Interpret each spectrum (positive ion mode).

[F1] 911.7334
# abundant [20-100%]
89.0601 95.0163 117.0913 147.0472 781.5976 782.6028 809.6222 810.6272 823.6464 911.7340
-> Best ion formula, uncertain: C55H100NaO8+. This ion alone may not settle the call. Elutes at 6.7 min.

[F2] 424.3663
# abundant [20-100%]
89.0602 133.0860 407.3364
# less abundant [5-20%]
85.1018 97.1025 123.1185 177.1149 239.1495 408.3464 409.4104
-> Small ions: 133.0860 C6H13O3+, 89.0602 C4H9O2+, 85.1018 C6H13+. Elutes at 6.7 min.

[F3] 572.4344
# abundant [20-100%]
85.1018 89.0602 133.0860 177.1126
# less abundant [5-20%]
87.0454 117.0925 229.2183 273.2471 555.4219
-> Small ions: 133.0860 C6H13O3+, 89.0602 C4H9O2+, 85.1018 C6H13+. Elutes at 6.7 min.

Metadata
Listed for the study as a whole: Homo sapiens, environmental samples
MS platform: Orbitrap (Q-Exactive)
Study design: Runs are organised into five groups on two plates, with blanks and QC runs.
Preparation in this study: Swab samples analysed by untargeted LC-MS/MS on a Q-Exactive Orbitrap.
Material: swab
